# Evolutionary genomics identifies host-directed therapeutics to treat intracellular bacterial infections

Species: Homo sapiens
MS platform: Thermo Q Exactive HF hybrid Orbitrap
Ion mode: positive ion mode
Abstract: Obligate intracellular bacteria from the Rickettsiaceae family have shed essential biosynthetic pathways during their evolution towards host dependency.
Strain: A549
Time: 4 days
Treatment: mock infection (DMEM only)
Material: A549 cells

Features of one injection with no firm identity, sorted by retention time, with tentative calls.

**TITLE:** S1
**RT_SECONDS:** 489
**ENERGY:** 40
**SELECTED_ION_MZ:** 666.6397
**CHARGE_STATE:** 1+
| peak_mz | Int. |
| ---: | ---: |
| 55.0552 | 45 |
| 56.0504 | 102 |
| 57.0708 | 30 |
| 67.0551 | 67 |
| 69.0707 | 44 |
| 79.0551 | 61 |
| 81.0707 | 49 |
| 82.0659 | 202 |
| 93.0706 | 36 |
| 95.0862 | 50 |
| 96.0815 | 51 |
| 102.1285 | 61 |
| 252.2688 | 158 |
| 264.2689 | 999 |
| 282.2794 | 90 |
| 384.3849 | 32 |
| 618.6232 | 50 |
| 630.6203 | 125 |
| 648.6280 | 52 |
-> The ion is C42H84NO4+.

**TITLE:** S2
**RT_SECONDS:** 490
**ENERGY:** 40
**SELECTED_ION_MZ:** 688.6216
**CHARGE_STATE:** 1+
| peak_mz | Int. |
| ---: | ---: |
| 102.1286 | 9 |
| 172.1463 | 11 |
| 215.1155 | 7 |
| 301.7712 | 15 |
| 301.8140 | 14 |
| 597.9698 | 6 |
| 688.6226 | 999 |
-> The ion is C42H83NNaO4+. This ion alone may not settle the call.

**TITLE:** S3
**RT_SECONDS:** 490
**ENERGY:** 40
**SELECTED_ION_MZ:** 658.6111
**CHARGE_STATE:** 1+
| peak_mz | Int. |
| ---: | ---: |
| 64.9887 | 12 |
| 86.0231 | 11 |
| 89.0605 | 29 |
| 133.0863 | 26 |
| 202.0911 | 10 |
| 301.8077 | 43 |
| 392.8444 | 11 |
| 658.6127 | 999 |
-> The ion is C41H81NNaO3+. This ion alone may not settle the call.

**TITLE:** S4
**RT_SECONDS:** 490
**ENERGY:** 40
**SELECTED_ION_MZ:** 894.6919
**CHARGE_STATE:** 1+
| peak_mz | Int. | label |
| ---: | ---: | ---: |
| 67.0552 | 112 | C5H7+ |
| 69.0708 | 173 | C5H9+ |
| 71.0737 | 202 |  |
| 71.0865 | 130 | C5H11+ |
| 81.0707 | 175 | C6H9+ |
| 83.0864 | 125 | C6H11+ |
| 85.1021 | 62 | C6H13+ |
| 86.0973 | 897 | C5H12N+ |
| 95.0863 | 172 | C7H11+ |
| 97.1021 | 78 | C7H13+ |
| 102.1285 | 57 | C6H16N+ |
| 109.1020 | 50 | C8H13+ |
| 116.8722 | 37 |  |
| 125.0003 | 169 |  |
| 146.9820 | 999 | C2H5NaO4P+ |
| 184.0736 | 598 |  |
| 301.7853 | 42 |  |
| 404.3074 | 37 |  |
| 689.6439 | 93 | C43H86NaO4+ |
| 711.6291 | 435 | C45H84NaO4+ |
| 835.6166 | 392 |  |
| 894.6932 | 434 | precursor |
-> C50H98NNaO8P+; most likely C50H98NO8P as [M+Na]+. No structure assigned. Likely class: Glycerophospholipids. Confidence 0.79.

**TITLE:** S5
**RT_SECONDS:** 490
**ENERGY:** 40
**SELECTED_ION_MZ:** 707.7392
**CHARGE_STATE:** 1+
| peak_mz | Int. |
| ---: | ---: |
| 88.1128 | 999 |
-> Fragments with one fitting formula: 88.1128 C5H14N+. Formula candidates: C46H95N2O2+, score 0.64. The first would be C46H94N2O2 as [M+H]+. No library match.

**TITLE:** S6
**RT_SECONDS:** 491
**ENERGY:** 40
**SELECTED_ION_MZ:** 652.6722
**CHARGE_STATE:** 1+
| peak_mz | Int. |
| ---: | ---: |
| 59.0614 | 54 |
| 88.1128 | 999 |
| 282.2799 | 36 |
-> Fragments with one fitting formula: 88.1128 C5H14N+. Formula candidates: C41H86N3O2+, score 0.30. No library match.

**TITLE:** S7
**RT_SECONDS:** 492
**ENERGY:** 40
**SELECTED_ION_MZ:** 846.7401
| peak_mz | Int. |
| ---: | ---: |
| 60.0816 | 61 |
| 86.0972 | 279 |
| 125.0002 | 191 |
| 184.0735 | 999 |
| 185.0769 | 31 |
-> Fragments with one fitting formula: 86.0972 C5H12N+, 60.0816 C3H10N+. No confident formula. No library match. The spectrum may be mixed.

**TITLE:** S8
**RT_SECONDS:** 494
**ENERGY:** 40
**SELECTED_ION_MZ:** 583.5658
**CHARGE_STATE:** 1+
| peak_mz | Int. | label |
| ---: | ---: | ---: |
| 57.0346 | 307 | C3H5O+ |
| 57.0708 | 880 | C4H9+ |
| 71.0864 | 472 | C5H11+ |
| 81.0709 | 155 | C6H9+ |
| 85.1020 | 333 | C6H13+ |
| 86.0608 | 141 |  |
| 95.0861 | 223 | C7H11+ |
| 144.8452 | 117 |  |
| 202.8113 | 97 |  |
| 212.2091 | 111 |  |
| 301.7962 | 420 |  |
| 313.2735 | 999 |  |
| 492.5779 | 117 |  |
| 565.5522 | 230 |  |
-> Ion formula probably C37H75O4+. This scan alone may not settle the call. Confidence 0.70.

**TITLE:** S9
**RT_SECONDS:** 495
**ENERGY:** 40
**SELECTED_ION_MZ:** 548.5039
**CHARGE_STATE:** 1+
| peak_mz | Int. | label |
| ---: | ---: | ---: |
| 57.0710 | 79 | C4H9+ |
| 85.8930 | 42 |  |
| 107.0497 | 999 | C7H7O+ |
| 121.0653 | 53 | C8H9O+ |
| 149.0600 | 510 | C9H9O2+ |
| 153.0663 | 47 |  |
| 163.1118 | 111 | C11H15O+ |
| 167.0710 | 188 | C9H11O3+ |
| 225.2652 | 46 |  |
| 241.8919 | 51 |  |
| 301.7898 | 380 |  |
| 419.3521 | 125 |  |
-> Likely Irganox 1076, CCCCCCCCCCCCCCCCCCOC(=O)CCc1cc(C(C)(C)C)c(O)c(C(C)(C)C)c1 or a close isomer (C35H62O3, [M+NH4]+). Likely class: Fatty Acyls. Confidence 0.79.
Ranked candidates for C35H62O3 [M+NH4]+: Irganox 1076, CCCCCCCCCCCCCCCCCCOC(=O)CCc1cc(C(C)(C)C)c(O)c(C(C)(C)C)c1 79%; not listed 21%

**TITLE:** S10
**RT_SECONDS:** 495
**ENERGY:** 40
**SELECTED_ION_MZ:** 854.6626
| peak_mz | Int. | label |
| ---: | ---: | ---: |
| 67.0551 | 304 | C5H7+ |
| 69.0709 | 76 | C5H9+ |
| 71.0864 | 279 | C5H11+ |
| 79.0552 | 183 | C6H7+ |
| 81.0708 | 300 | C6H9+ |
| 83.0862 | 107 | C6H11+ |
| 85.1019 | 135 | C6H13+ |
| 88.1131 | 88 | C5H14N+ |
| 91.0550 | 168 | C7H7+ |
| 93.0707 | 314 | C7H9+ |
| 95.0863 | 260 | C7H11+ |
| 97.1015 | 76 | C7H13+ |
| 107.0863 | 126 | C8H11+ |
| 121.1020 | 97 | C9H13+ |
| 135.1171 | 88 | C10H15+ |
| 184.0746 | 167 | C5H15NO4P+ |
| 233.1596 | 71 |  |
| 301.7961 | 99 |  |
| 425.3984 | 438 |  |
| 460.1163 | 62 |  |
| 713.6461 | 999 |  |
| 775.5845 | 58 |  |
-> The ion is C49H93NO8P+. Likely class: Glycerophospholipids. Confidence 0.99.

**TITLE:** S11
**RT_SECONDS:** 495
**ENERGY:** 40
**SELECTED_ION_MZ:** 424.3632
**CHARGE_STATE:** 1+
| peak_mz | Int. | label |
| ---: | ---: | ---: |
| 59.0047 | 45 |  |
| 62.0253 | 47 |  |
| 88.1128 | 999 |  |
| 89.0606 | 198 |  |
| 104.9346 | 47 |  |
| 133.0861 | 131 |  |
| 239.1500 | 188 | C10H23O6+ |
| 289.8479 | 55 |  |
| 301.7740 | 112 |  |
| 313.9468 | 56 |  |
| 364.2283 | 107 |  |
| 364.3310 | 57 |  |
-> Ion formula probably C22H50NO6+. Likely class: Organooxygen compounds. Confidence 0.86.

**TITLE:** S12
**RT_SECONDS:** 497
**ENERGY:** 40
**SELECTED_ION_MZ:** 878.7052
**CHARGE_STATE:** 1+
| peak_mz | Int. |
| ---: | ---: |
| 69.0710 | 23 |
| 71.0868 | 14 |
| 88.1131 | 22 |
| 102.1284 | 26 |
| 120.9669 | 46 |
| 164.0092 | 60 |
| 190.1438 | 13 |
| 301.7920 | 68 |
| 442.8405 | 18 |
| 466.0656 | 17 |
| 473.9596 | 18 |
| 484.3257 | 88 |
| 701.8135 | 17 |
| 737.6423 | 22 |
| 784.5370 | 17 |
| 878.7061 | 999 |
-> Ion formula probably C50H97NNaO9+. This ion alone may not settle the call.

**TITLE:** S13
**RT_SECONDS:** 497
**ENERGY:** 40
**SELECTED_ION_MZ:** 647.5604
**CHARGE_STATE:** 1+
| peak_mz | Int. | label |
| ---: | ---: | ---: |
| 57.0708 | 187 | C4H9+ |
| 66.9664 | 80 |  |
| 69.0712 | 86 | C5H9+ |
| 73.9467 | 72 |  |
| 81.0704 | 75 | C6H9+ |
| 301.7940 | 109 |  |
| 423.0007 | 78 |  |
| 647.5623 | 999 | precursor |
-> Ion formula probably C41H75O5+. Confidence 0.64.

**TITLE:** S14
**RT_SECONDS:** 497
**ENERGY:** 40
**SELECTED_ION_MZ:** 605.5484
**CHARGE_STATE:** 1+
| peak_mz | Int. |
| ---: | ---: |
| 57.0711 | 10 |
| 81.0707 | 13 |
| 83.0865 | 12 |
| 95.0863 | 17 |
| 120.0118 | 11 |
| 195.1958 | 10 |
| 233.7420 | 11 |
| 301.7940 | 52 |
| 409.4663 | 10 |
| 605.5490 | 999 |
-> Ion formula probably C37H74NaO4+. This ion alone may not settle the call.

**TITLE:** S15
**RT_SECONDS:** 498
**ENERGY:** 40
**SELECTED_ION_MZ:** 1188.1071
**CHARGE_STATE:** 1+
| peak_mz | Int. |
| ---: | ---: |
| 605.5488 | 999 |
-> Ion formula probably C74H148NaO8+. This ion alone may not settle the call. Some main peaks are unassigned, so the spectrum may be mixed.

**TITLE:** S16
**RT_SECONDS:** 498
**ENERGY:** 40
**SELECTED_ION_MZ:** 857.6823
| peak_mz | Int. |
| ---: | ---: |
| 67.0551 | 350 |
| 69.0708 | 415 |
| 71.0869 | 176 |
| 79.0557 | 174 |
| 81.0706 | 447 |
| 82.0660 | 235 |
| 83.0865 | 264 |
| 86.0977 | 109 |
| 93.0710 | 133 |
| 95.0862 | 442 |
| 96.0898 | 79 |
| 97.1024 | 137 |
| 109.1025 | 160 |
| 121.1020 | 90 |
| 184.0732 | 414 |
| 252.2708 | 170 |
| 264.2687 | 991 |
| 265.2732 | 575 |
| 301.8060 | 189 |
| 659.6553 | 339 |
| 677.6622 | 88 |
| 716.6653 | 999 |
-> The ion is C49H95NO8P+. Likely class: Glycerophospholipids. The selected precursor is its M+1 isotope peak. Confidence 0.97. The spectrum may be mixed.

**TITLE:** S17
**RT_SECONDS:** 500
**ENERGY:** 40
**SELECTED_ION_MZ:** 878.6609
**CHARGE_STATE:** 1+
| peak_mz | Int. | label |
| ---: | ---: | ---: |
| 67.0551 | 203 | C5H7+ |
| 69.0708 | 176 | C5H9+ |
| 79.0552 | 107 | C6H7+ |
| 81.0708 | 155 | C6H9+ |
| 83.0864 | 137 | C6H11+ |
| 88.1129 | 143 | C5H14N+ |
| 95.0863 | 229 | C7H11+ |
| 97.1019 | 87 | C7H13+ |
| 102.1288 | 98 | C6H16N+ |
| 109.1015 | 59 | C8H13+ |
| 120.9665 | 808 |  |
| 121.1021 | 91 | C9H13+ |
| 128.8948 | 57 |  |
| 164.0087 | 999 | C2H8NNaO4P+ |
| 184.0725 | 85 |  |
| 301.7986 | 99 |  |
| 715.6697 | 68 |  |
| 737.6376 | 242 |  |
| 835.6147 | 224 |  |
-> Ion formula probably C49H94NNaO8P+. Likely class: Glycerophospholipids. Confidence 0.82.

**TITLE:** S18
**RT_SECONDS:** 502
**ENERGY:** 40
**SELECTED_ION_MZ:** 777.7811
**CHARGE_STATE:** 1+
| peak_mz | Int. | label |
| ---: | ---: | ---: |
| 60.0816 | 99 | C3H10N+ |
| 82.0661 | 51 | C5H8N+ |
| 102.1284 | 999 | C6H16N+ |
| 264.2689 | 335 |  |
| 282.2798 | 34 |  |
| 658.6526 | 100 |  |
-> Ion formula probably C50H101N2O3+. Confidence 0.61.

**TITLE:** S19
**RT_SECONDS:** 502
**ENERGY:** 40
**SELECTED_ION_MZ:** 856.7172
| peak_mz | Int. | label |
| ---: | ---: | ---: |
| 60.0817 | 61 | C3H10N+ |
| 67.0551 | 67 | C5H7+ |
| 69.0707 | 90 | C5H9+ |
| 81.0707 | 70 | C6H9+ |
| 83.0863 | 59 | C6H11+ |
| 86.0972 | 263 | C5H12N+ |
| 95.0863 | 72 | C7H11+ |
| 97.1018 | 39 |  |
| 125.0002 | 182 | C2H6O4P+ |
| 184.0736 | 999 | C5H15NO4P+ |
| 715.6609 | 256 |  |
-> C50H99NO7P+; most likely C50H98NO7P as [M+H]+. No structure assigned. Confidence 0.82. The spectrum may be mixed.

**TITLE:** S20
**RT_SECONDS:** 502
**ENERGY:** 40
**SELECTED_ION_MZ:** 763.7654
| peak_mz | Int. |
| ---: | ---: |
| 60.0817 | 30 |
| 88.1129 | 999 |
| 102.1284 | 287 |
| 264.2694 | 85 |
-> Fragments with one fitting formula: 102.1284 C6H16N+, 88.1129 C5H14N+. No confident formula. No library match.

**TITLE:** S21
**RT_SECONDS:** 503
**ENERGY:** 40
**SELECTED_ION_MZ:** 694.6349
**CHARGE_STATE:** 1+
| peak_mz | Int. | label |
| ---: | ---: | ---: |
| 55.0552 | 762 | C4H7+ |
| 57.0345 | 242 | C3H5O+ |
| 57.0708 | 524 | C4H9+ |
| 59.0613 | 338 |  |
| 67.0551 | 539 | C5H7+ |
| 69.0708 | 813 | C5H9+ |
| 71.0865 | 279 | C5H11+ |
| 81.0707 | 630 | C6H9+ |
| 83.0864 | 619 | C6H11+ |
| 93.0706 | 249 | C7H9+ |
| 95.0863 | 695 | C7H11+ |
| 97.1018 | 342 | C7H13+ |
| 102.1283 | 765 |  |
| 109.1016 | 268 | C8H13+ |
| 121.1016 | 231 | C9H13+ |
| 311.2588 | 863 |  |
| 313.2737 | 381 |  |
| 339.2898 | 680 |  |
| 395.3528 | 594 |  |
| 421.3697 | 221 | C27H49O3+ |
| 423.3837 | 717 |  |
| 659.5980 | 999 |  |
-> The ion is C43H84NO5+. Likely class: Glycerolipids. Confidence 0.99.

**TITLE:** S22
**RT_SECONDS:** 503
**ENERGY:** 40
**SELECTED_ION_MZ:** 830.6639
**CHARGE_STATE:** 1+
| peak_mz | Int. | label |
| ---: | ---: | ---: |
| 67.0551 | 268 | C5H7+ |
| 69.0707 | 288 | C5H9+ |
| 71.0864 | 244 | C5H11+ |
| 79.0550 | 92 | C6H7+ |
| 81.0707 | 308 | C6H9+ |
| 83.0863 | 193 | C6H11+ |
| 85.1020 | 125 | C6H13+ |
| 93.0706 | 83 | C7H9+ |
| 95.0862 | 310 | C7H11+ |
| 97.1018 | 130 | C7H13+ |
| 107.0861 | 60 | C8H11+ |
| 109.1017 | 129 | C8H13+ |
| 111.1171 | 50 | C8H15+ |
| 121.1017 | 80 | C9H13+ |
| 123.1172 | 36 |  |
| 135.1172 | 64 | C10H15+ |
| 184.0735 | 68 | C5H15NO4P+ |
| 265.2540 | 31 |  |
| 308.2947 | 99 |  |
| 394.4063 | 32 |  |
| 689.6454 | 999 |  |
-> The ion is C47H93NO8P+. Likely class: Glycerophospholipids. Confidence 0.99.
